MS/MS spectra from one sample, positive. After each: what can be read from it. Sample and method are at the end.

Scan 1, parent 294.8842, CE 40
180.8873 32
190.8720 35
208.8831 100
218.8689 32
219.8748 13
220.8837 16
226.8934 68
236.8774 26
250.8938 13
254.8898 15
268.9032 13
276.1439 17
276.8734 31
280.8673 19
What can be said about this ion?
Likely inorganic or metal-containing ion. Estimated probability 0.80. The spectrum may be mixed. Elutes at 168 s.

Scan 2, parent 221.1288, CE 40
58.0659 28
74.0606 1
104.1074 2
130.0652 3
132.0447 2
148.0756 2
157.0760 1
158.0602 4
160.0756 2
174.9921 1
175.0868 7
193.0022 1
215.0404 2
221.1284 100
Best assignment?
Likely formula C12H16N2O2 ([M+H]+, ion C12H17N2O2+). Estimated probability 0.78. Elutes at 169 s.
Assigned peaks: 221.1284 C12H17N2O2+ (precursor) | 175.0868 C10H11N2O+ | 160.0756 C10H10NO+ | 158.0602 C10H8NO+ | 148.0756 C9H10NO+ | 132.0447 C8H6NO+ | 130.0652 C9H8N+ | 74.0606 C3H8NO+ | 58.0659 C3H8N+
Structure candidates for C12H16N2O2 [M+H]+, most likely first: O=c1cccc2n1CC1CC2CN(CO)C1, p=0.46 | C[N+]1([O-])CC2CC(C1)c1cccc(=O)n1C2, p=0.03 | something else, p=0.51

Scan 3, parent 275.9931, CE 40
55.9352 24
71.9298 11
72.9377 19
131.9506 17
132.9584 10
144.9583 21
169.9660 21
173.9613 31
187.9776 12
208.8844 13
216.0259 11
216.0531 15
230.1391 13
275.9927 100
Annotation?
Likely inorganic or metal-containing ion. Estimated probability 0.80. Elutes at 169 s.

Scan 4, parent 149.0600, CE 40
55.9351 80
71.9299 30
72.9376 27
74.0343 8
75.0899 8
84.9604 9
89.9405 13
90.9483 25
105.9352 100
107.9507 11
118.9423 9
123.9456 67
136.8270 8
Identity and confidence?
Likely inorganic or metal-containing ion. Estimated probability 0.80. The spectrum may be mixed. Elutes at 169 s.

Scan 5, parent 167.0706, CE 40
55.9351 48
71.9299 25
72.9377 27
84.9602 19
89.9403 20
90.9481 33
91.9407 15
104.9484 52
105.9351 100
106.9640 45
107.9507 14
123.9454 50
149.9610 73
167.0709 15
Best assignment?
Best ion formula, uncertain: C9H11O3+. Possibly formed in the source. Much of the strong signal is not assigned to this ion. The spectrum may be mixed. Elutes at 167 s.

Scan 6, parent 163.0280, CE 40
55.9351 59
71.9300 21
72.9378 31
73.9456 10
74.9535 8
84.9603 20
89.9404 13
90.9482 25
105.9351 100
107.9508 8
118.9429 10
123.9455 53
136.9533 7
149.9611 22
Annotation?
Likely inorganic or metal-containing ion. Estimated probability 0.80. The spectrum may be mixed. Elutes at 169 s.

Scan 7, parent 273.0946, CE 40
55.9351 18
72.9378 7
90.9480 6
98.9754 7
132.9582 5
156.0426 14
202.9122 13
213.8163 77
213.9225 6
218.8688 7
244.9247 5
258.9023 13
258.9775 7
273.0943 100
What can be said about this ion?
Likely inorganic or metal-containing ion. A better scan would help confirm this. Estimated probability 0.78. Elutes at 170 s.

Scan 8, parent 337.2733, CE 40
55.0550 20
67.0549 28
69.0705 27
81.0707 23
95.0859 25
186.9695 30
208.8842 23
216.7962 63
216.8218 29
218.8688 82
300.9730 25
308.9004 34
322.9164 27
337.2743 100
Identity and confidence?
Composition C21H37O3+; not identified further. A better scan would help confirm this. Much of the strong signal is not assigned to this ion. The spectrum may be mixed. Elutes at 167 s.

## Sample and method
Organism: Triticum aestivum
Acquired on: Thermo Q Exactive HF-X Orbitrap
Run details: material: grain; strain: Zhengmai 7698; method: positive polarity, C18; extract: 80% methanol; cultivar: ZM7698; chromatography: Reversed phase; Thermo Hypersil GOLD C18 (100 x 2.1mm, 1.9um)
Title: Comparative untargeted metabolomics analysis the wheat grains in cultivars zhengmai 7698 and zhoumai 22
